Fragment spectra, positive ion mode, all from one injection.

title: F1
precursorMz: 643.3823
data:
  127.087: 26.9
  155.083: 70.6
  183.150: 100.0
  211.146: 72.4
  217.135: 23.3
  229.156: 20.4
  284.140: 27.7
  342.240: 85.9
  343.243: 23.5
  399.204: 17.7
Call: Tentatively CCC(C)C(NC(=O)C1CCCN1C(=O)C(Cc1ccccc1)NC(=O)C1CCCN1C(=O)CN)C(=O)NC(CC(C)C)C(=O)O or a related isomer (C33H50N6O7, [M+H]+). Likely class: Polypeptides. It comes off at 4.2 min.
Possible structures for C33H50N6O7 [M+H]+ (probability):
- CCC(C)C(NC(=O)C(NC(=O)C1CCCN1C(=O)C(Cc1ccccc1)NC(=O)C1CCCN1C(=O)CN)C(C)CC)C(=O)O (0.09)
- CCC(C)C(NC(=O)C1CCCN1C(=O)C(Cc1ccccc1)NC(=O)C1CCCN1C(=O)CN)C(=O)NC(CC(C)C)C(=O)O (0.03)
- other (0.88)
Peak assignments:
- 399.204 C21H27N4O4+
- 284.140 C16H18N3O2+
- 229.156 C11H21N2O3+
- 217.135 C13H17N2O+
- 183.150 C10H19N2O+
- 155.083 C7H11N2O2+
- 127.087 C6H11N2O+

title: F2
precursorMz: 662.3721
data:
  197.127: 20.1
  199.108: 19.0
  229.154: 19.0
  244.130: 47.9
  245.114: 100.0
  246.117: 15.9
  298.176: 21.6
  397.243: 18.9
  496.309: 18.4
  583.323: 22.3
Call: Unknown. It comes off at 4.2 min.

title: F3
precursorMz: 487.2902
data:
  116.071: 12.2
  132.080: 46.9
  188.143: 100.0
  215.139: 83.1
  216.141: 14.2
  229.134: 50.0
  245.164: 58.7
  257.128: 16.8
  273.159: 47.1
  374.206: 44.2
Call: Likely formula C26H38N4O5 ([M+H]+, ion C26H39N4O5+). It comes off at 4.2 min.
Peak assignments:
- 374.206 C20H28N3O4+ (loss of C6H11NO)
- 245.164 C15H21N2O+
- 229.134 C14H17N2O+
- 215.139 C10H19N2O3+
- 188.143 C13H18N+
- 132.080 C9H10N+
- 116.071 C5H10NO2+

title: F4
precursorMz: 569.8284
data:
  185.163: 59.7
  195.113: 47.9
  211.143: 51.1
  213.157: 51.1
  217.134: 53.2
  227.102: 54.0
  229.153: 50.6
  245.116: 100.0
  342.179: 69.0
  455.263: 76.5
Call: Unassigned. It comes off at 4.2 min.

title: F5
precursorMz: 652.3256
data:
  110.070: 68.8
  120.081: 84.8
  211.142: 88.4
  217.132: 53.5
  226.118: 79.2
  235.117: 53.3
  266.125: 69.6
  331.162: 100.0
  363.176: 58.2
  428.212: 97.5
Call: Unknown. It comes off at 4.2 min.

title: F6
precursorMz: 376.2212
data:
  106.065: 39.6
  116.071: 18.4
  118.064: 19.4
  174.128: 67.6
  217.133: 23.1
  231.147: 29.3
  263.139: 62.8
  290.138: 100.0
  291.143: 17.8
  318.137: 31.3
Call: Best ion formula, uncertain: C20H30N3O4+. Likely class: Carboxylic acids and derivatives. A better scan would help confirm this. It comes off at 4.2 min.
Peak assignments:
- 290.138 C16H20NO4+ (loss of C4H10N2)
- 263.139 C14H19N2O3+ (loss of C6H11NO)
- 217.133 C13H17N2O+ (loss of C7H13NO3)
- 174.128 C12H16N+
- 118.064 C8H8N+
- 116.071 C5H10NO2+
- 106.065 C7H8N+

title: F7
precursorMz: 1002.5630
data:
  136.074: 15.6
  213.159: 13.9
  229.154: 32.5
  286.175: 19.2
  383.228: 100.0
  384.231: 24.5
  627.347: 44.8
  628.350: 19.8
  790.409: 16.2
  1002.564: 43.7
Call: Likely formula C52H75N9O11 ([M+H]+, ion C52H76N9O11+). It comes off at 4.3 min.

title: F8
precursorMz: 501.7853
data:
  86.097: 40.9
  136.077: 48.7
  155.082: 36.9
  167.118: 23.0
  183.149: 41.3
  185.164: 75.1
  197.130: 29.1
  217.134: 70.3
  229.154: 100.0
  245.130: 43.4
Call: By mass alone: 86.097 C5H12N+. Commonly read as 86.097 (leucine or isoleucine immonium), though other structures fit. It comes off at 4.3 min.

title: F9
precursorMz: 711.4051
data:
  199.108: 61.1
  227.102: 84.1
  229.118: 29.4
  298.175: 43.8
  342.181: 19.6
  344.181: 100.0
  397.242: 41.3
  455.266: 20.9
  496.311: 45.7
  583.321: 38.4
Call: No annotation. It comes off at 4.4 min.

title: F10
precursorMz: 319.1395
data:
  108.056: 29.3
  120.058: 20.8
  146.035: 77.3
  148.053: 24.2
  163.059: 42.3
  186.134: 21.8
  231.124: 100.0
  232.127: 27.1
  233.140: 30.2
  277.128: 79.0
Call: Best ion formula, uncertain: C15H19N4O4+. A better scan would help confirm this. It comes off at 4.4 min.
Peak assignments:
- 277.128 C13H17N4O3+ (loss of C2H2O)
- 233.140 C12H17N4O+ (loss of C3H2O3)
- 231.124 C12H15N4O+ (loss of C3H4O3)
- 146.035 C7H4N3O+ (loss of C8H15NO3)
- 108.056 C5H6N3+

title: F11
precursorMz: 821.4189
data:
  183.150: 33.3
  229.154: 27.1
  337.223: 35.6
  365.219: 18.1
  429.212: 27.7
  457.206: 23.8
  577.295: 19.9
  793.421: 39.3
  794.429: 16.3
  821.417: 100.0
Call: Likely formula C41H56N8O10 ([M+H]+, ion C41H57N8O10+). It comes off at 4.5 min.
Peak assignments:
- 821.417 C41H57N8O10+ precursor
- 793.421 C40H57N8O9+ (loss of CO)
- 183.150 C10H19N2O+

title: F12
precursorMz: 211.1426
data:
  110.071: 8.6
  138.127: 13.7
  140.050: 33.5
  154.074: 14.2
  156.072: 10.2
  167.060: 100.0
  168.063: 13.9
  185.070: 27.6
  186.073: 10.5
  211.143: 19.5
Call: Likely formula C11H18N2O2 ([M+H]+, ion C11H19N2O2+). Much of the strong signal is not assigned to this ion. It comes off at 4.5 min.

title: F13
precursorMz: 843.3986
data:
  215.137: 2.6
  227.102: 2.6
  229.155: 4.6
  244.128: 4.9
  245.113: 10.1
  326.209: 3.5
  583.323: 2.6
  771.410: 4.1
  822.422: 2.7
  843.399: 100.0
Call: Likely formula C41H56N8O10 ([M+Na]+, ion C41H56N8NaO10+). Another ion of the same compound would help confirm this. It comes off at 4.5 min.

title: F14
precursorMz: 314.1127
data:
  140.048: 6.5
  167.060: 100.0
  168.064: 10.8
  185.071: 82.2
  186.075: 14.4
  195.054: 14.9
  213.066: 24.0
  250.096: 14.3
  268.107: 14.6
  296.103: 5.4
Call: Tentatively CC(O)C(NC(=O)c1cc2c(cn1)[nH]c1ccccc12)C(=O)O (C16H15N3O4, [M+H]+). It comes off at 4.6 min.
Possible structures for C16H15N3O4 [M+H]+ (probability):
- CC(O)C(NC(=O)c1cc2c(cn1)[nH]c1ccccc12)C(=O)O (0.61)
- CC(O)C(NC(=O)c1nccc2c1[nH]c1ccccc12)C(=O)O (in silico) (0.04)
- other (0.35)
Peak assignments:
- 296.103 C16H14N3O3+ (loss of H2O)
- 268.107 C15H14N3O2+ (loss of CH2O2)
- 250.096 C15H12N3O+ (loss of CH2O2 + H2O)
- 213.066 C12H9N2O2+ (loss of C4H7NO2)
- 195.054 C12H7N2O+ (loss of C4H9NO3)
- 185.071 C11H9N2O+ (loss of C5H7NO3)
- 167.060 C11H7N2+ (loss of C5H9NO4)
- 140.048 C10H6N+ (loss of C6H10N2O4)

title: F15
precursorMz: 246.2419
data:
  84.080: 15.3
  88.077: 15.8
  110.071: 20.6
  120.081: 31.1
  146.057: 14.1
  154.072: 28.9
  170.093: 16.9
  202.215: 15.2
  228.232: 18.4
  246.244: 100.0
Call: Best ion formula, uncertain: C14H32NO2+. It comes off at 4.6 min.

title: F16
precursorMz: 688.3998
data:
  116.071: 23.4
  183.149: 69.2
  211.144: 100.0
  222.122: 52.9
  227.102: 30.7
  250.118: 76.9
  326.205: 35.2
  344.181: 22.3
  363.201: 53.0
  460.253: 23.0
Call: By mass alone: 116.071 C5H10NO2+. It comes off at 4.6 min.

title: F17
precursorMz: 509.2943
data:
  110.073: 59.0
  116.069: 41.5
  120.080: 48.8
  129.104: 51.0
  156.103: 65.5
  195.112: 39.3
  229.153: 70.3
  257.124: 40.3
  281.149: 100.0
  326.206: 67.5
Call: Likely formula C25H40N4O7 ([M+H]+, ion C25H41N4O7+). A better scan would help confirm this. It comes off at 4.6 min.
Peak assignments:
- 326.206 C16H28N3O4+ (loss of C9H13NO3)
- 281.149 C14H21N2O4+
- 257.124 C10H17N4O4+
- 229.153 C11H21N2O3+
- 195.112 C10H15N2O2+
- 156.103 C8H14NO2+
- 129.104 C6H13N2O+
- 120.080 C8H10N+

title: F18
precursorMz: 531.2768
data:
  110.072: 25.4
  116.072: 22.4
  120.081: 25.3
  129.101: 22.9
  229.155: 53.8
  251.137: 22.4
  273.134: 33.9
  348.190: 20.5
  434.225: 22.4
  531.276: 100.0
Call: Likely formula C25H40N4O7 ([M+Na]+, ion C25H40N4NaO7+). A better scan would help confirm this. It comes off at 4.7 min.
Peak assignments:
- 531.276 C25H40N4NaO7+ precursor
- 129.101 C6H13N2O+
- 120.081 C8H10N+
- 116.072 C5H10NO2+
- 110.072 C5H8N3+

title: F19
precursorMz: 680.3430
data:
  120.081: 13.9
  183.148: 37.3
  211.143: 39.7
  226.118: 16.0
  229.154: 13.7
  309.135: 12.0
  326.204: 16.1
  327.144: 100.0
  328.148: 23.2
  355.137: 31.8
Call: Best ion formula, uncertain: C34H46N7O8+. It comes off at 4.7 min.
Peak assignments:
- 229.154 C11H21N2O3+
- 226.118 C10H16N3O3+
- 120.081 C8H10N+

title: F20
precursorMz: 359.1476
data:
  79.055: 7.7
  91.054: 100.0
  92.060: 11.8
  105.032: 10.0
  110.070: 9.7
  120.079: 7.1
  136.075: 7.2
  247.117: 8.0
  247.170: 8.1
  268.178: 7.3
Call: Likely formula C20H22O6 ([M+H]+, ion C20H23O6+). It comes off at 4.8 min.
Possible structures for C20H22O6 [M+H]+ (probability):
- OCC1OC(c2ccccc2)OC2C(CO)OC(c3ccccc3)OC12 (0.29)
- OCC(O)C1OC(c2ccccc2)OC2COC(c3ccccc3)OC21 (0.19)
- OCC1OC(c2ccccc2)OC1C1OC(c2ccccc2)OC1CO (0.06)
- OCC1OC(c2ccccc2)OC2C(O)COC(c3ccccc3)OC12 (0.05)
- other (0.41)
Peak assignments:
- 105.032 C7H5O+
- 91.054 C7H7+
- 79.055 C6H7+

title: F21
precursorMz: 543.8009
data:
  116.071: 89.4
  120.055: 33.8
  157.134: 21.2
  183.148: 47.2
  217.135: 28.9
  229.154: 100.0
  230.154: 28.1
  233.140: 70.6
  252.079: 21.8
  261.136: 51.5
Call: By mass alone: 116.071 C5H10NO2+. It comes off at 4.8 min.

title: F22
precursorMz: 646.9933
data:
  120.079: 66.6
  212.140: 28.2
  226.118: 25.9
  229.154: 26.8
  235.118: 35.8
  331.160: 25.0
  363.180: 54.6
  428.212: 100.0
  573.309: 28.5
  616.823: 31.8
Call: No annotation. It comes off at 4.8 min.

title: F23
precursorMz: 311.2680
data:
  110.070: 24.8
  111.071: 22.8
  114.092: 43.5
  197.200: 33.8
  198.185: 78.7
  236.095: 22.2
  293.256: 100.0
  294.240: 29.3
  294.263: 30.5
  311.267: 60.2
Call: Best ion formula, uncertain: C18H35N2O2+. Much of the strong signal is not assigned to this ion. It comes off at 4.8 min.

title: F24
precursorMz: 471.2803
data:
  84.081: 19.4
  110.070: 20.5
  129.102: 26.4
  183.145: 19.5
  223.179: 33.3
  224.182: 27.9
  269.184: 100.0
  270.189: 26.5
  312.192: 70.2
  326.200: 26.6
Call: By mass alone: 84.081 C5H10N+. Commonly read as 84.081 (lysine or pipecolate immonium), though other structures fit. It comes off at 4.9 min.

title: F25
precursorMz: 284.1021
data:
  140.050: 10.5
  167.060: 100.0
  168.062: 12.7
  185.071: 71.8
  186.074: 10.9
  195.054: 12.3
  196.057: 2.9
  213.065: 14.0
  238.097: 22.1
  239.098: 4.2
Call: Tentatively 2-(9H-pyrido[3,4-b]indole-3-carbonylamino)propanoic acid, CC(NC(=O)c1cc2c(cn1)[nH]c1ccccc12)C(=O)O (C15H13N3O3, [M+H]+). Likely class: Indoles and derivatives. It comes off at 4.9 min.
Possible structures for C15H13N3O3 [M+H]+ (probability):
- 2-(9H-pyrido[3,4-b]indole-3-carbonylamino)propanoic acid, CC(NC(=O)c1cc2c(cn1)[nH]c1ccccc12)C(=O)O (0.51)
- CC(NC(=O)c1nccc2c1[nH]c1ccccc12)C(=O)O (in silico) (0.08)
- other (0.41)
Peak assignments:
- 238.097 C14H12N3O+ (loss of CH2O2)
- 213.065 C12H9N2O2+ (loss of C3H5NO)
- 195.054 C12H7N2O+ (loss of C3H7NO2)
- 185.071 C11H9N2O+ (loss of C4H5NO2)
- 167.060 C11H7N2+ (loss of C4H7NO3)
- 140.050 C10H6N+ (loss of C5H8N2O3)

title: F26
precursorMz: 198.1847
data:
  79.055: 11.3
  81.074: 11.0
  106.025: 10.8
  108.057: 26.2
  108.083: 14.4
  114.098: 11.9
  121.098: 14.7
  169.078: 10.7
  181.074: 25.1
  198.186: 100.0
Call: Best ion formula, uncertain: C12H24NO+. It comes off at 4.9 min.

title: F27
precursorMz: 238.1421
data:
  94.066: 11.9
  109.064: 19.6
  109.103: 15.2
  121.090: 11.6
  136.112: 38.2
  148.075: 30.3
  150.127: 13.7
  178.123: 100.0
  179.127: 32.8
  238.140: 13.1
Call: Likely formula C13H19NO3 ([M+H]+, ion C13H20NO3+). A better scan would help confirm this. It comes off at 5.0 min.
Peak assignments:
- 178.123 C11H16NO+ (loss of C2H4O2)
- 150.127 C10H16N+ (loss of C3H4O3)
- 148.075 C9H10NO+ (loss of C4H10O2)
- 136.112 C9H14N+ (loss of C4H6O3)
- 109.103 C8H13+ (loss of C5H7NO3)
- 109.064 C7H9O+ (loss of C6H11NO2)
- 94.066 C6H8N+ (loss of C7H12O3)

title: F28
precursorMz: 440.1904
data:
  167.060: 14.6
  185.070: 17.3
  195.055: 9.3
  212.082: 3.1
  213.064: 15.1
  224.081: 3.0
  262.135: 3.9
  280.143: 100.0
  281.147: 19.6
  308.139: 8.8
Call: Likely formula C22H25N5O5 ([M+H]+, ion C22H26N5O5+). It comes off at 5.1 min.
Possible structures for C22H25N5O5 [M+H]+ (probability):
- CC(C)CC(NC(=O)c1cc2c(cn1)[nH]c1ccccc12)C(=O)NC(CC(N)=O)C(=O)O (in silico) (0.18)
- other (0.82)
Peak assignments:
- 195.055 C12H7N2O+
- 185.070 C11H9N2O+
- 167.060 C11H7N2+

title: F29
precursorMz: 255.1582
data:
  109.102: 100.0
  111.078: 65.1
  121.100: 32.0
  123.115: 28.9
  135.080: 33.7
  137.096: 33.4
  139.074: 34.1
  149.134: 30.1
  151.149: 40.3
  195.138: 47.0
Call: Precursor loses C2H4O2 to 195.138, C5H8O4 to 123.115, C6H10O4 to 109.102. By mass alone: 151.149 C11H19+, 149.134 C11H17+. It comes off at 5.1 min.

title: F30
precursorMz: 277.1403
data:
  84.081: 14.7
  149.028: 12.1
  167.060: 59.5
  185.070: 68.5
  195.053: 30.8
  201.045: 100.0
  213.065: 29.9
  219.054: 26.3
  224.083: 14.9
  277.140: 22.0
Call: By mass alone: 84.081 C5H10N+. It comes off at 5.1 min.

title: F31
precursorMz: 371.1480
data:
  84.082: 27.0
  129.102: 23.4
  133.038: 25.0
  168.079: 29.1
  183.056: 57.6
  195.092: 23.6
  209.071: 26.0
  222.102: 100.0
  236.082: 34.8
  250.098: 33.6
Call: By mass alone: 84.082 C5H10N+. Commonly read as 84.082 (lysine or pipecolate immonium), though other structures fit. It comes off at 5.2 min.

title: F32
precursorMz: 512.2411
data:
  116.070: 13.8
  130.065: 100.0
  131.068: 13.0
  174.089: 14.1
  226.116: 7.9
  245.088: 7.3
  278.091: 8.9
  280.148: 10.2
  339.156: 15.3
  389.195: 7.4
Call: By mass alone: 116.070 C5H10NO2+. It comes off at 5.2 min.

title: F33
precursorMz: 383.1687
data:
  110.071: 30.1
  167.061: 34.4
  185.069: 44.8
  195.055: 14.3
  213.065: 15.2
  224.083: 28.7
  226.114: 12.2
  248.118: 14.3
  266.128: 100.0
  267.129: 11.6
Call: Tentatively CC(NC(=O)C(NC(=O)c1cc2c(cn1)[nH]c1ccccc12)C(C)C)C(=O)O or a related isomer (C20H22N4O4, [M+H]+). Likely class: Carboxylic acids and derivatives. A better scan would help confirm this. It comes off at 5.3 min.
Possible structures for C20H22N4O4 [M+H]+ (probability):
- CC(NC(=O)C(NC(=O)c1cc2c(cn1)[nH]c1ccccc12)C(C)C)C(=O)O (0.57)
- other (0.43)
Peak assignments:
- 266.128 C16H16N3O+ (loss of C4H7NO3)
- 248.118 C16H14N3+ (loss of C4H9NO4)
- 224.083 C13H10N3O+ (loss of C7H13NO3)
- 213.065 C12H9N2O2+ (loss of C8H14N2O2)
- 195.055 C12H7N2O+ (loss of C8H16N2O3)
- 167.061 C11H7N2+
- 110.071 C5H8N3+

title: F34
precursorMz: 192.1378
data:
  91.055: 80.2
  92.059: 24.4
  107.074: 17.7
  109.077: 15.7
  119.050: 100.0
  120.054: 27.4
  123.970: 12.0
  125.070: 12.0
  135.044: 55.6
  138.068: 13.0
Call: Likely formula C12H17NO ([M+H]+, ion C12H18NO+). It comes off at 5.3 min.

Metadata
Source given for the study: environmental samples
Mass spectrometer: maXis
Preparation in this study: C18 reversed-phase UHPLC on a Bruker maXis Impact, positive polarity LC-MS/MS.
Material: bacterial isolate
Setting: cave
Project: Cave Bacteria Metabolic Profiling
